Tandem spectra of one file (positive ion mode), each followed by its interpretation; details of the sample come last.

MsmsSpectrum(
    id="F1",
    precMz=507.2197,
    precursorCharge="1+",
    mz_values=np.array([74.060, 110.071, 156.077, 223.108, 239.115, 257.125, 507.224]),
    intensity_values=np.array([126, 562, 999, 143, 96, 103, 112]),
    assignment=["C3H8NO+", "C5H8N3+", "C6H10N3O2+", "C11H15N2O3+", "", "C10H17N4O4+", "precursor"]
)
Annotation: Tentative composition C22H31N6O8+. Eluted at 4.5 min.

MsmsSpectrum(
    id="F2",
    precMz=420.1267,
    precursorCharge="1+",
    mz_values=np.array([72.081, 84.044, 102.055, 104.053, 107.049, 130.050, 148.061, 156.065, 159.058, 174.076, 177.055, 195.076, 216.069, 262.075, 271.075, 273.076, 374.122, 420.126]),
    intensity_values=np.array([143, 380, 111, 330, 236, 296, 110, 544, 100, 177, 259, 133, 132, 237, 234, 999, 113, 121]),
    assignment=["C4H10N+", "C4H6NO+", "C4H8NO2+", "C4H10NS+", "C7H7O+", "C5H8NO3+", "C5H10NO4+", "C7H10NO3+", "C6H11N2OS+", "C7H12NO4+", "C10H9O3+", "C9H11N2O3+", "C9H14NO3S+", "", "C11H15N2O4S+", "", "", "precursor"]
)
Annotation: Tentative composition C16H26N3O6S2+. Another ion of the same compound would help confirm this. Eluted at 3.8 min.

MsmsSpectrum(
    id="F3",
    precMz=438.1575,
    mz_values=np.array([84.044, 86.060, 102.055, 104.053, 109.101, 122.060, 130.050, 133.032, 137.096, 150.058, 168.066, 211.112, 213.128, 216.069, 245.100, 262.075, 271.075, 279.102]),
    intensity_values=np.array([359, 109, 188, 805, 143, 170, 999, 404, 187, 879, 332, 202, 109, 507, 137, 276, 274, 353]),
    assignment=["C4H6NO+", "C4H8NO+", "C4H8NO2+", "C4H10NS+", "C8H13+", "C7H8NO+", "C5H8NO3+", "C5H9O2S+", "C9H13O+", "C5H12NO2S+", "C8H10NO3+", "C15H15O+", "C15H17O+", "C9H14NO3S+", "C15H17OS+", "C10H16NO5S+", "C19H11O2+", "C18H15O3+"]
)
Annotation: Ion C21H28NO7S+, likely [M+H]+ of C21H27NO7S; structure open. Class: Carboxylic acids and derivatives. A better scan would help confirm this. Eluted at 3.8 min.

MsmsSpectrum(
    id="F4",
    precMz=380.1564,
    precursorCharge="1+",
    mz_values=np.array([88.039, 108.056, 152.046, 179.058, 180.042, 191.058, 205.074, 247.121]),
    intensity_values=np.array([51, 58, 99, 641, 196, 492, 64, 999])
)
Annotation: Low-mass fragments fit 88.039 C3H6NO2+. Eluted at 3.9 min.

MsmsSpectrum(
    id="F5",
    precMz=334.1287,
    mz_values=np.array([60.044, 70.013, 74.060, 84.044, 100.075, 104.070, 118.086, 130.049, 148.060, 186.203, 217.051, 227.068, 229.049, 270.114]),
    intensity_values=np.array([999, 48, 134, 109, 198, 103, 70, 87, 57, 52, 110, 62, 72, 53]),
    assignment=["C2H6NO+", "", "C3H8NO+", "C4H6NO+", "C5H10NO+", "C4H10NO2+", "C5H12NO2+", "C5H8NO3+", "C5H10NO4+", "", "", "", "C13H9O4+", ""]
)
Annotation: Ion C17H20NO6+, likely [M+H]+ of C17H19NO6; structure open. Eluted at 4.1 min.

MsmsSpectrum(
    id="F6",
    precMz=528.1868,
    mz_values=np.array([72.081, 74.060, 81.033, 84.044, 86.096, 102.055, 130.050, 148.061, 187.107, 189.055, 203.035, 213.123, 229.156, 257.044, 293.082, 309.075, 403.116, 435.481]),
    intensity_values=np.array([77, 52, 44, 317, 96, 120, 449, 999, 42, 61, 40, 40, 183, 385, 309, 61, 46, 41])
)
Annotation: Low-mass fragments fit 148.061 C5H10NO4+, 130.050 C5H8NO3+, 102.055 C4H8NO2+, 86.096 C5H12N+, 84.044 C4H6NO+, 74.060 C3H8NO+, 72.081 C4H10N+. Often a marker: 84.044 (glutamate or glutamine fragment); isomers are possible. Eluted at 3.8 min.

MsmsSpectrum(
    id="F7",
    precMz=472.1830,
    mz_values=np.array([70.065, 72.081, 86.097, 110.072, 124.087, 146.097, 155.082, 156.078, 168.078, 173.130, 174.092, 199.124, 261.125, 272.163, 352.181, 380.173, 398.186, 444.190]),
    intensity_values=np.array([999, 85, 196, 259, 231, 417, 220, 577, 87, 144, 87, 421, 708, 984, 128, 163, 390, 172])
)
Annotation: Low-mass fragments fit 86.097 C5H12N+, 72.081 C4H10N+, 70.065 C4H8N+. Often a marker: 86.097 (leucine or isoleucine immonium), 70.065 (proline immonium); isomers are possible. Eluted at 3.7 min.

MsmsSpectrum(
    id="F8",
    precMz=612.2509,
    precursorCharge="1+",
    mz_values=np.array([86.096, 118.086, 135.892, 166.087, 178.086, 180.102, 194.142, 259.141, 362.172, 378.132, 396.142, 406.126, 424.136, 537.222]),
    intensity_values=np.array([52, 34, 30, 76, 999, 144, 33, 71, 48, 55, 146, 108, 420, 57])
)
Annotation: Low-mass fragments fit 166.087 C9H12NO2+, 86.096 C5H12N+. Eluted at 4.1 min.

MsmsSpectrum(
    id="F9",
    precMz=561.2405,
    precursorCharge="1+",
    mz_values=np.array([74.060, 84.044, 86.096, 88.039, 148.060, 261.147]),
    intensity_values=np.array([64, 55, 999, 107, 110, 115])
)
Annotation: Low-mass fragments fit 88.039 C3H6NO2+, 86.096 C5H12N+, 84.044 C4H6NO+, 74.060 C3H8NO+. Often a marker: 86.096 (leucine or isoleucine immonium); isomers are possible. Tentative formulas, best first: C23H37N4O12+ (score 0.15, explains 100%). Eluted at 4.2 min.

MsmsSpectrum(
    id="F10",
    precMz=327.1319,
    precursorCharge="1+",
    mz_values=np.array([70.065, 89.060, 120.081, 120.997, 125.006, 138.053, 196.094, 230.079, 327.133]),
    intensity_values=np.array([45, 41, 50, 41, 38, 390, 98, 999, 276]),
    assignment=["C4H8N+", "", "C8H10N+", "", "", "C5H9NNaO2+", "C8H15NNaO3+", "C11H13NNaO3+ (C5H7NO lost)", "precursor"]
)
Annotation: [M+Na]+ of C16H20N2O4; probably CC(=O)NC(Cc1ccccc1)C(=O)N1CCCC1C(=O)O or a near isomer. Class: Carboxylic acids and derivatives. Eluted at 4.8 min.
Candidates for C16H20N2O4 [M+Na]+, with the chance of each: 71% CC(=O)NC(Cc1ccccc1)C(=O)N1CCCC1C(=O)O; 29% none of these

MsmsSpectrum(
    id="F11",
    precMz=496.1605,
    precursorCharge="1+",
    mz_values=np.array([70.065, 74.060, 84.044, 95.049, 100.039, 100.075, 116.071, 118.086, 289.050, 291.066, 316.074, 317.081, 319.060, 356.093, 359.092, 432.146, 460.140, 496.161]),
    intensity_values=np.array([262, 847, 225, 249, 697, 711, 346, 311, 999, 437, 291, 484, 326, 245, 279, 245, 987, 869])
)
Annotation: Low-mass fragments fit 118.086 C5H12NO2+, 116.071 C5H10NO2+, 100.075 C5H10NO+, 100.039 C4H6NO2+, 95.049 C6H7O+, 84.044 C4H6NO+, 74.060 C3H8NO+, 70.065 C4H8N+. Often a marker: 84.044 (glutamate or glutamine fragment), 70.065 (proline immonium); isomers are possible. Eluted at 3.9 min.

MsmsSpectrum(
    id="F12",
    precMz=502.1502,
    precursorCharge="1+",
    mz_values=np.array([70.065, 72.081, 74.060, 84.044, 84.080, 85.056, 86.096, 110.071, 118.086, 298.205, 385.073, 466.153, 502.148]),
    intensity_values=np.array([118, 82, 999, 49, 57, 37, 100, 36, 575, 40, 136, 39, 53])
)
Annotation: Tentative formulas, best first: C28H24NO8+ (score 0.82, explains 82%). Under C28H24NO8+: peaks explained: 118.086 C5H12NO2+, 86.096 C5H12N+, 84.080 C5H10N+, 84.044 C4H6NO+, 74.060 C3H8NO+, 72.081 C4H10N+, 70.065 C4H8N+. Eluted at 3.6 min.

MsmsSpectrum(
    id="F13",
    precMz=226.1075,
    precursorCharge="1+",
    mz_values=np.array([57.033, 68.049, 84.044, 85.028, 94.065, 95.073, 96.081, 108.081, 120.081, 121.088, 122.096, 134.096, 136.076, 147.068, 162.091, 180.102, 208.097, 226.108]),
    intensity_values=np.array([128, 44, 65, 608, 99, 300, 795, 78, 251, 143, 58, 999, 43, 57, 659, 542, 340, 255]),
    assignment=["C3H5O+", "C4H6N+", "C4H6NO+", "C4H5O2+", "C6H8N+", "", "C6H10N+", "C7H10N+", "C8H10N+", "C8H11N+•", "C8H12N+", "C9H12N+ (C2H4O4 lost)", "C8H10NO+ (C3H6O3 lost)", "", "C10H12NO+ (CH2O2 + H2O lost)", "C10H14NO2+ (CH2O2 lost)", "C11H14NO3+ (H2O lost)", "precursor"]
)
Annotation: [M+H]+ of C11H15NO4; a weak lead is 2-(2,5-dimethylpyrrol-1-yl)pentanedioic acid, Cc1ccc(C)n1C(CCC(=O)O)C(=O)O or something close to it. Class: Carboxylic acids and derivatives. Eluted at 4.6 min.
Candidates for C11H15NO4 [M+H]+, with the chance of each: 30% 2-(2,5-dimethylpyrrol-1-yl)pentanedioic acid, Cc1ccc(C)n1C(CCC(=O)O)C(=O)O; 70% none of these

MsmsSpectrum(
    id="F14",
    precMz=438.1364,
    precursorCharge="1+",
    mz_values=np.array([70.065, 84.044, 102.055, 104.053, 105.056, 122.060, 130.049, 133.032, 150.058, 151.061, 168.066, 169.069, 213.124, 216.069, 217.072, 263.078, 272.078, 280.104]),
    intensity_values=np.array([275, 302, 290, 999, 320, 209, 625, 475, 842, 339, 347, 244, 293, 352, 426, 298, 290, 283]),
    assignment=["C4H8N+", "C4H6NO+", "C4H8NO2+", "C4H10NS+", "", "C7H8NO+", "C5H8NO3+", "C5H9O2S+", "C5H12NO2S+", "", "C8H10NO3+", "C9H13OS+", "C10H17N2O3+", "C9H14NO3S+", "C10H17OS2+", "C13H13NO5+•", "", "C11H22NO3S2+"]
)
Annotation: Ion C16H28N3O7S2+, likely [M+H]+ of C16H27N3O7S2; structure open. Eluted at 3.8 min.
Candidates for C16H27N3O7S2 [M+H]+, with the chance of each: 18% CSCCC(NC(=O)CCC(NC(=O)C(CCSC)NC=O)C(=O)O)C(=O)O (in silico); 82% none of these

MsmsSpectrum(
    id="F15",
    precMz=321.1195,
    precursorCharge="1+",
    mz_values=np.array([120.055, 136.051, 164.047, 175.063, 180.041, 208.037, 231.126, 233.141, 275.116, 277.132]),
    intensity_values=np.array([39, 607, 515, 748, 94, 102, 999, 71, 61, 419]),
    assignment=["", "", "C9H8O3+•", "C10H9NO2+•", "", "C10H8O5+•", "", "", "", ""]
)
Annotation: Ion C14H17N4O5+, likely [M+H]+ of C14H16N4O5; structure open. Class: Carboxylic acids and derivatives. Eluted at 4.4 min.

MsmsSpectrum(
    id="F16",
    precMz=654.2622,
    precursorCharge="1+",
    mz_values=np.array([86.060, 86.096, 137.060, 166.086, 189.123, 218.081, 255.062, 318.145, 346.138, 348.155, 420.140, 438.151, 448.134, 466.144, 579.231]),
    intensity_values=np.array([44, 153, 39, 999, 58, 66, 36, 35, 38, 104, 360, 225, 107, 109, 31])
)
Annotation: Low-mass fragments fit 166.086 C9H12NO2+, 86.096 C5H12N+. Often a marker: 86.096 (leucine or isoleucine immonium); isomers are possible. Eluted at 4.4 min.

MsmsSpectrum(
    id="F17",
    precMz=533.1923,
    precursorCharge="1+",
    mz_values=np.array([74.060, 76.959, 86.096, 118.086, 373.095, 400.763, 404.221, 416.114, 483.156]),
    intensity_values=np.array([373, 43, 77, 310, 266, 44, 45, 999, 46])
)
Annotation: Low-mass fragments fit 118.086 C5H12NO2+, 86.096 C5H12N+, 74.060 C3H8NO+. Tentative formulas, best first: C29H29N2O8+ (score 0.42, explains 83%). Eluted at 4.7 min.

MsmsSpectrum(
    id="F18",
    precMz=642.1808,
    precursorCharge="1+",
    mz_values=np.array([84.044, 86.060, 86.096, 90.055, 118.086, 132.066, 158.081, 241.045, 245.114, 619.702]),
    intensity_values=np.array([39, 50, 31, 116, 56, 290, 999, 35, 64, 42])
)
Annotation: Low-mass fragments fit 158.081 C7H12NO3+, 132.066 C5H10NO3+, 118.086 C5H12NO2+, 90.055 C3H8NO2+. Eluted at 4.9 min.

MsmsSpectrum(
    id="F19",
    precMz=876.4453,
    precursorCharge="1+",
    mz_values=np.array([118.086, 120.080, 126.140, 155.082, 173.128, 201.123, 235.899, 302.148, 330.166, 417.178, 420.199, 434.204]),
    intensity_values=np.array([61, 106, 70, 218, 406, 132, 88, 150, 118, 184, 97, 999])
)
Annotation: Low-mass fragments fit 173.128 C8H17N2O2+, 155.082 C7H11N2O2+, 120.080 C8H10N+, 118.086 C5H12NO2+. Eluted at 4.8 min.

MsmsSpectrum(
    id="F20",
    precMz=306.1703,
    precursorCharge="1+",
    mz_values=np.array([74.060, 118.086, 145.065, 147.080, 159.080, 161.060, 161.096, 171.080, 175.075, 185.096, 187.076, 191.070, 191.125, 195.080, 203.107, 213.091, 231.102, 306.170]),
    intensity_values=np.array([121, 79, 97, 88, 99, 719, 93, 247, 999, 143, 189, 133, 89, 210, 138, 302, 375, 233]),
    assignment=["C3H8NO+", "C5H12NO2+", "C10H9O+", "C10H11O+", "C11H11O+", "C10H9O2+", "C11H13O+", "C12H11O+", "C11H11O2+", "C13H13O+", "C12H11O2+", "C11H11O3+", "", "C14H11O+", "C13H15O2+", "C14H13O2+ (C3H11NO2 lost)", "C14H15O3+ (C3H9NO lost)", "precursor"]
)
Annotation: Ion C17H24NO4+, likely [M+H]+ of C17H23NO4; structure open. Eluted at 4.1 min.

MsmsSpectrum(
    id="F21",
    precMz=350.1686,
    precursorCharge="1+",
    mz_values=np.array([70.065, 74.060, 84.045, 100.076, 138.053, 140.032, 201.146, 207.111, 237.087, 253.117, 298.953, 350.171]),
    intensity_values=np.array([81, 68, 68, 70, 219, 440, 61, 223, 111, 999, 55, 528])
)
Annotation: Low-mass fragments fit 100.076 C5H10NO+, 84.045 C4H6NO+, 74.060 C3H8NO+, 70.065 C4H8N+. Eluted at 3.9 min.

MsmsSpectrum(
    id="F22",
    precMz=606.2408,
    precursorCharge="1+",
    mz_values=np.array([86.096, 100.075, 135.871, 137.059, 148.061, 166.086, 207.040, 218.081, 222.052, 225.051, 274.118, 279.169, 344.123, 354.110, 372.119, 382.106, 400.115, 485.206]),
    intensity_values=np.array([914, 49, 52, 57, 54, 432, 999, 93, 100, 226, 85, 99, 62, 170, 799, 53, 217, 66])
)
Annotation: Low-mass fragments fit 166.086 C9H12NO2+, 86.096 C5H12N+. Often a marker: 86.096 (leucine or isoleucine immonium); isomers are possible. Eluted at 4.2 min.

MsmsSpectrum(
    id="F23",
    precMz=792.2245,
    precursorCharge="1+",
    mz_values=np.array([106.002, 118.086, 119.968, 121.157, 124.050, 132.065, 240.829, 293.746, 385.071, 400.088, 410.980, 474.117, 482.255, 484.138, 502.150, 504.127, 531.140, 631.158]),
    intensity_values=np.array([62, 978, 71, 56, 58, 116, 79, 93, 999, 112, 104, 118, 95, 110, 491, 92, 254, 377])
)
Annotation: Low-mass fragments fit 132.065 C5H10NO3+, 124.050 C5H6N3O+, 118.086 C5H12NO2+. Eluted at 4.9 min.

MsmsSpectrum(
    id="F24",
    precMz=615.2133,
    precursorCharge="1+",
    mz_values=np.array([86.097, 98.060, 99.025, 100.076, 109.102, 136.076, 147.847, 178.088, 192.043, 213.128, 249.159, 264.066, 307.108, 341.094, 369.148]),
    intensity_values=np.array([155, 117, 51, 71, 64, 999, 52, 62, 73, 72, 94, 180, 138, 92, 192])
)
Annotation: Low-mass fragments fit 100.076 C5H10NO+, 98.060 C5H8NO+, 86.097 C5H12N+. Often a marker: 86.097 (leucine or isoleucine immonium); isomers are possible. Eluted at 4.7 min.

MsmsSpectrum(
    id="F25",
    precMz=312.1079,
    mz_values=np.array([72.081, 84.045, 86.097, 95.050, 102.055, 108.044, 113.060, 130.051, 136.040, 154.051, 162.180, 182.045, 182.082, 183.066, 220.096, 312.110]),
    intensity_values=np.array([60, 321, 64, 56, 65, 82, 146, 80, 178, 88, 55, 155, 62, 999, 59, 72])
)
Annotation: Low-mass fragments fit 108.044 C6H6NO+, 102.055 C4H8NO2+, 86.097 C5H12N+, 84.045 C4H6NO+, 72.081 C4H10N+. Often a marker: 84.045 (glutamate or glutamine fragment); isomers are possible. Eluted at 4.7 min.

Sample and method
Species: Amycolatopsis japonicum
Acquired on: Orbitrap ID-X
Preparation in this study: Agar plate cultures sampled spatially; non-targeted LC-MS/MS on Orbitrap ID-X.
Setting: agar plate
Title: Spatial Metabolomics of Amycolatopsis japonicum and different soil strain interactions
Keywords: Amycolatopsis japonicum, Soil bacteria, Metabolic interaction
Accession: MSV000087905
